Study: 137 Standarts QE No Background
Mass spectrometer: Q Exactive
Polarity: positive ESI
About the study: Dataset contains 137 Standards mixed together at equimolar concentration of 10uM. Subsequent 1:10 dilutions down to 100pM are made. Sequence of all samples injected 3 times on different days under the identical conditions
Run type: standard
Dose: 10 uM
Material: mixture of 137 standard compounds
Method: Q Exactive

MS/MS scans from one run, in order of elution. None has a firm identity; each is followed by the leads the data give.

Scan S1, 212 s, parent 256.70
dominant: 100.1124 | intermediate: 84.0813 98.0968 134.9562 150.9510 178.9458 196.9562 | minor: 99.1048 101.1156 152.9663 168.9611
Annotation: No confident formula. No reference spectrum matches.

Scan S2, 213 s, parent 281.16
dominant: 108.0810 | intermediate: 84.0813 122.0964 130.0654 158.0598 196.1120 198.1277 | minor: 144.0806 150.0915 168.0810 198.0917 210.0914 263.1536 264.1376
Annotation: Small ions: 150.0915 C9H12NO+, 144.0806 C10H10N+, 130.0654 C9H8N+, 122.0964 C8H12N+, 108.0810 C7H10N+, 84.0813 C5H10N+. No confident formula. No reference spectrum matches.

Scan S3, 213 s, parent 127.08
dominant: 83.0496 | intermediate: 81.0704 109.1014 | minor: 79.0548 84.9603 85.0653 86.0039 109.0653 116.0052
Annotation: No confident formula. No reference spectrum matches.

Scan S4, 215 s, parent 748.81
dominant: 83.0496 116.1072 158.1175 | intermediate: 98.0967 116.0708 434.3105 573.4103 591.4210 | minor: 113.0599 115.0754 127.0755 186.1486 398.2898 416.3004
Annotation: Small ions: 127.0755 C7H11O2+, 116.1072 C6H14NO+, 116.0708 C5H10NO2+, 113.0599 C6H9O2+, 98.0967 C6H12N+, 83.0496 C5H7O+. No confident formula. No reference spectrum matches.

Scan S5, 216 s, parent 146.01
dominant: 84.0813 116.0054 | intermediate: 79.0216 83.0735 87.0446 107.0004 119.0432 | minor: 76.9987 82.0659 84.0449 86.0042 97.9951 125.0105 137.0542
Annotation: No confident formula. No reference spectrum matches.

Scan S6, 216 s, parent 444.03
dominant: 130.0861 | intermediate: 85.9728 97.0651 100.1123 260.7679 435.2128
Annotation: Small ions: 100.1123 C6H14N+, 97.0651 C6H9O+. No confident formula. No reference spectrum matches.

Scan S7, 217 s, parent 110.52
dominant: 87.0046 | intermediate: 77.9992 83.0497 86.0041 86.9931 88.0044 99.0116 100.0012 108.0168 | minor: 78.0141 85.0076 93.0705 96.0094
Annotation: No confident formula. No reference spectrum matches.

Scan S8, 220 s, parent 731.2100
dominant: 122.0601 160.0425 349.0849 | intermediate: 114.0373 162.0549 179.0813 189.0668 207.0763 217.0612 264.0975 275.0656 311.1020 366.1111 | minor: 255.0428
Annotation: Small ions: 122.0601 C7H8NO+. No confident formula. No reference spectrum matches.

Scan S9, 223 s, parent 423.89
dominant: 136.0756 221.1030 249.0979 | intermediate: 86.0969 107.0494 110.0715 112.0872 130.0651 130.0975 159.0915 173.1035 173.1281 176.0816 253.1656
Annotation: Small ions: 159.0915 C10H11N2+, 136.0756 C8H10NO+, 130.0651 C9H8N+, 107.0494 C7H7O+, 86.0969 C5H12N+. Possible markers: 159.0915 (tryptophan immonium), 136.0756 (tyrosine immonium), 130.0651 (indole methylene). No confident formula. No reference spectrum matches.

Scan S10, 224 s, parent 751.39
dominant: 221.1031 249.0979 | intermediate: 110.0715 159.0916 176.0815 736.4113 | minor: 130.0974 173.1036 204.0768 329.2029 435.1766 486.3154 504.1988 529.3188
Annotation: Small ions: 159.0916 C10H11N2+, 130.0974 C5H12N3O+. Possible markers: 159.0916 (tryptophan immonium). No confident formula. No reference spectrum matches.

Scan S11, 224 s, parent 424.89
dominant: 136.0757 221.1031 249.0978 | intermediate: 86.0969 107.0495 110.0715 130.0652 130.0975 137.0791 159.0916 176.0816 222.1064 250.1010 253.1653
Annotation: Small ions: 159.0916 C10H11N2+, 136.0757 C8H10NO+, 130.0652 C9H8N+, 107.0495 C7H7O+, 86.0969 C5H12N+. Possible markers: 159.0916 (tryptophan immonium), 136.0757 (tyrosine immonium), 130.0652 (indole methylene). No confident formula. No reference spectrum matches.

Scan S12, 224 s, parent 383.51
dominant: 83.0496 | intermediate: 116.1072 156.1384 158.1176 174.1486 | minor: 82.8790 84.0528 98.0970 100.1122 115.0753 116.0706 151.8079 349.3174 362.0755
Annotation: Small ions: 158.1176 C8H16NO2+, 156.1384 C9H18NO+, 116.1072 C6H14NO+, 116.0706 C5H10NO2+, 115.0753 C6H11O2+, 100.1122 C6H14N+, 98.0970 C6H12N+, 83.0496 C5H7O+. No confident formula. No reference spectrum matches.

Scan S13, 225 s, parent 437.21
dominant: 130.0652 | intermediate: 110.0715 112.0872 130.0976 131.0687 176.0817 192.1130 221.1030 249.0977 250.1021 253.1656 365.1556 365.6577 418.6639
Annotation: Small ions: 130.0652 C9H8N+. Possible markers: 130.0652 (indole methylene). No confident formula. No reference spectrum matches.

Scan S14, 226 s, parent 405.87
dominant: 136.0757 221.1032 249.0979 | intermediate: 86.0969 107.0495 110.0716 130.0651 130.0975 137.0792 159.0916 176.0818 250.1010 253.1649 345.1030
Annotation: Small ions: 159.0916 C10H11N2+, 136.0757 C8H10NO+, 130.0651 C9H8N+, 107.0495 C7H7O+, 86.0969 C5H12N+. Possible markers: 159.0916 (tryptophan immonium), 136.0757 (tyrosine immonium), 130.0651 (indole methylene). No confident formula. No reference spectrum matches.

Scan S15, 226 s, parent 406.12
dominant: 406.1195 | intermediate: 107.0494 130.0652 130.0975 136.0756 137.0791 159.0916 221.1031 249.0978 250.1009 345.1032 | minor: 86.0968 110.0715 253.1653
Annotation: Small ions: 159.0916 C10H11N2+, 130.0652 C9H8N+, 107.0494 C7H7O+, 86.0968 C5H12N+. Possible markers: 159.0916 (tryptophan immonium), 130.0652 (indole methylene), 86.0968 (leucine or isoleucine immonium). No confident formula. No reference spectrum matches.
